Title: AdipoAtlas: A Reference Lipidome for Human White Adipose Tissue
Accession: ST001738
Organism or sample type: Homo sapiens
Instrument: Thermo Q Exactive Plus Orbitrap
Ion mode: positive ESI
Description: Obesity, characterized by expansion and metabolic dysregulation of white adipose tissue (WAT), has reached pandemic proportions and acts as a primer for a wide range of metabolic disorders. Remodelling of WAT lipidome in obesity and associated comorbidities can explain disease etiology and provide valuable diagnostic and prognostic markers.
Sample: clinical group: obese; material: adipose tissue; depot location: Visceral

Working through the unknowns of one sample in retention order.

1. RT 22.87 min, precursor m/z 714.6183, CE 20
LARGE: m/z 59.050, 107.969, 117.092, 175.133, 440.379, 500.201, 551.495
Tentative composition C47H81NNaO2+. This ion alone may not settle the call. Confidence 0.79.
Fragment ions: 59.050 C3H7O+; 117.092 C6H13O2+

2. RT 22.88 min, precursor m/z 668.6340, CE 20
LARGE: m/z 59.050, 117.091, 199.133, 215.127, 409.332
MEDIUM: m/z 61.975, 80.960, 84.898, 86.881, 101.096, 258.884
Tentative composition C45H82NO2+. This scan alone may not settle the call. Some main peaks are unassigned, so the spectrum may be mixed.

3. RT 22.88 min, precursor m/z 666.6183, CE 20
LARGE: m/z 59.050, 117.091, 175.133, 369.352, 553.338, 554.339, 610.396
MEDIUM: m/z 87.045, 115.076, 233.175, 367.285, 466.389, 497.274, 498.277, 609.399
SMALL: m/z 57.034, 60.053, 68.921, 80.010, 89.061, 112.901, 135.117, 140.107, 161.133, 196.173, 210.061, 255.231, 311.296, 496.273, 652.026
Ion formula C45H80NO2+; adduct and structure open. This scan alone may not settle the call.

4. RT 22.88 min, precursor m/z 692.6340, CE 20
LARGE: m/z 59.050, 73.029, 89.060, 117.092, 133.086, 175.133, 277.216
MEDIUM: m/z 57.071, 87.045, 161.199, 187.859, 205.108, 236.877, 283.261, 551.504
Tentative composition C47H82NO2+. Confidence 0.56.
Fragment ions: 57.071 C4H9+; 59.050 C3H7O+; 73.029 C3H5O2+; 87.045 C4H7O2+; 117.092 C6H13O2+; 277.216 C18H29O2+; 283.261 C18H35O2+

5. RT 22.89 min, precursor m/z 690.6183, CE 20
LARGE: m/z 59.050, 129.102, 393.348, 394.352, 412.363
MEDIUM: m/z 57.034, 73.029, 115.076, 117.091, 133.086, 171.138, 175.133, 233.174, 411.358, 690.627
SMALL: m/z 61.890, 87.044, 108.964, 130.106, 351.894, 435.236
Tentative composition C45H81NNaO2+. This ion alone may not settle the call. Confidence 0.61.
Fragment ions: 57.034 C3H5O+; 59.050 C3H7O+; 73.029 C3H5O2+; 87.044 C4H7O2+; 115.076 C6H11O2+; 117.091 C6H13O2+; 171.138 C10H19O2+; 411.358 C27H48NaO+

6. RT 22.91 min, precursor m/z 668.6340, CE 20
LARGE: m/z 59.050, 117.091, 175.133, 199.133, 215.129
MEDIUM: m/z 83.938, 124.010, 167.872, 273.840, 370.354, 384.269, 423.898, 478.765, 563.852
Tentative composition C45H82NO2+. This scan alone may not settle the call. Some main peaks are unassigned, so the spectrum may be mixed.

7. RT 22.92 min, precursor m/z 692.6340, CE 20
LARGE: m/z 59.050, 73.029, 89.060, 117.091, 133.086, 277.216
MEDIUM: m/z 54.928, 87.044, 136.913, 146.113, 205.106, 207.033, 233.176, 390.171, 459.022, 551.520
Tentative composition C47H82NO2+. Confidence 0.74.
Fragment ions: 59.050 C3H7O+; 73.029 C3H5O2+; 87.044 C4H7O2+; 117.091 C6H13O2+; 277.216 C18H29O2+; 551.520 C39H67O+

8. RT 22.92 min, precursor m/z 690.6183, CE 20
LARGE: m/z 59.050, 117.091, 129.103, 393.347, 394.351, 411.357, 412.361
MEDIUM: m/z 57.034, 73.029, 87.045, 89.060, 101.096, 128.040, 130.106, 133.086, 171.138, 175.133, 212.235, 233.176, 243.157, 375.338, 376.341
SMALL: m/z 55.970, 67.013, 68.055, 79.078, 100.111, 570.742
Tentative composition C45H81NNaO2+. This ion alone may not settle the call. Confidence 0.62.
Fragment ions: 57.034 C3H5O+; 59.050 C3H7O+; 73.029 C3H5O2+; 87.045 C4H7O2+; 100.111 C6H14N+; 101.096 C6H13O+; 117.091 C6H13O2+; 171.138 C10H19O2+; 394.351 C28H44N+; 411.357 C27H48NaO+; 412.361 C28H46NO+

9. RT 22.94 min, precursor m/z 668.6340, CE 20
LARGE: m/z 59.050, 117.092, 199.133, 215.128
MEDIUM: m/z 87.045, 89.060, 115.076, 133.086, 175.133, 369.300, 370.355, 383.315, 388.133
Tentative composition C45H82NO2+. This scan alone may not settle the call. Confidence 0.67.
Fragment ions: 59.050 C3H7O+; 87.045 C4H7O2+; 115.076 C6H11O2+; 117.092 C6H13O2+

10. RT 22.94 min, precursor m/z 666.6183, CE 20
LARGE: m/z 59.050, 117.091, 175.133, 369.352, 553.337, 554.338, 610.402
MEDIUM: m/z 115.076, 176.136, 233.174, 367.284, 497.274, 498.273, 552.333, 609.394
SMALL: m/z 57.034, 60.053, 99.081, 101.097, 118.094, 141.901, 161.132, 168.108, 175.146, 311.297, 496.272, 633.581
Ion formula C45H80NO2+; adduct and structure open. This scan alone may not settle the call.

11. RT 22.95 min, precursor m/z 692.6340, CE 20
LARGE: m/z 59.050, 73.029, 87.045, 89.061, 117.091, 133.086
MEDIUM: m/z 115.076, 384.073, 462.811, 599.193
Tentative composition C47H82NO2+. Confidence 0.56.
Fragment ions: 59.050 C3H7O+; 73.029 C3H5O2+; 87.045 C4H7O2+; 115.076 C6H11O2+; 117.091 C6H13O2+
Candidates for C47H78O2 [M+NH4]+, with the chance of each: 0.06 CCCCCC=CCC=CCC=CCCCCC(=O)OC1CCC2(C)C(=CCC3C2CCC2(C)C(C(C)CCC(CC)C(C)C)CCC32)C1; 0.05 CCCCCC=CCC=CCC=CCC=CCCCC(=O)OC1CCC2(C)C(CCC3C2CCC2(C)C(C(C)CCCC(C)C)CCC32)C1; 0.89 none of these

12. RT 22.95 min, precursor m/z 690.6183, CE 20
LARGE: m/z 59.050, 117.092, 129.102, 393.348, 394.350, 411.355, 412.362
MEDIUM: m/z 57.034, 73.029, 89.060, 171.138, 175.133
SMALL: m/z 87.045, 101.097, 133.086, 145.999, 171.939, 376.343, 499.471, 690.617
Tentative composition C45H81NNaO2+. This ion alone may not settle the call. Confidence 0.65.
Fragment ions: 57.034 C3H5O+; 59.050 C3H7O+; 73.029 C3H5O2+; 87.045 C4H7O2+; 101.097 C6H13O+; 117.092 C6H13O2+; 171.138 C10H19O2+; 394.350 C28H44N+; 690.617 C45H81NNaO2+ (precursor)

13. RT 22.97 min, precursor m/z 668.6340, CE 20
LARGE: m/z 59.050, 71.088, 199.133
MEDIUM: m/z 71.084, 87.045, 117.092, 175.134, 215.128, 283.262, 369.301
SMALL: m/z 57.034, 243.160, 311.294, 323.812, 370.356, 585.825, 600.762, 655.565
Tentative composition C45H82NO2+. This scan alone may not settle the call. Some main peaks are unassigned, so the spectrum may be mixed.

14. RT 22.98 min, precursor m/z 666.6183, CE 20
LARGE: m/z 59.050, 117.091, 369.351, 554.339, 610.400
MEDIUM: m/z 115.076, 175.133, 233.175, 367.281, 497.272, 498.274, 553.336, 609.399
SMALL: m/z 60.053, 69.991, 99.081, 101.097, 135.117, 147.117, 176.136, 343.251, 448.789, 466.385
Lipid CE 18:2 (C45H76O2, [M+NH4]+); chains and positions are not fixed. This scan alone may not settle the call. Confidence 0.90.
Fragment ions: 59.050 C3H7O+; 99.081 C6H11O+; 101.097 C6H13O+; 115.076 C6H11O2+; 117.091 C6H13O2+; 135.117 C10H15+; 147.117 C11H15+; 369.351 C27H45+

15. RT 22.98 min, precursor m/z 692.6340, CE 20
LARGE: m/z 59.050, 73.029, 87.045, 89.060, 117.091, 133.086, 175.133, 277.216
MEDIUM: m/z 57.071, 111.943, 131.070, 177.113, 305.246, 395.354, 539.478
Tentative composition C47H82NO2+. Confidence 0.56.
Fragment ions: 57.071 C4H9+; 59.050 C3H7O+; 73.029 C3H5O2+; 87.045 C4H7O2+; 117.091 C6H13O2+; 277.216 C18H29O2+; 305.246 C20H33O2+; 539.478 C37H63O2+

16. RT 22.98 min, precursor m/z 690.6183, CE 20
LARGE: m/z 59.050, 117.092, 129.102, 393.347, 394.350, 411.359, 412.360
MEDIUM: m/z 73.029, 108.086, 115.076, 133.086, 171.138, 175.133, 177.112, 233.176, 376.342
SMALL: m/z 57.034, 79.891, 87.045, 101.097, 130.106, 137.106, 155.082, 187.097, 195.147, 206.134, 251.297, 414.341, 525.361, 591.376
Tentative composition C45H81NNaO2+. This ion alone may not settle the call. Confidence 0.56.
Fragment ions: 57.034 C3H5O+; 59.050 C3H7O+; 73.029 C3H5O2+; 87.045 C4H7O2+; 101.097 C6H13O+; 115.076 C6H11O2+; 117.092 C6H13O2+; 171.138 C10H19O2+; 394.350 C28H44N+; 412.360 C28H46NO+; 414.341 C27H44NO2+
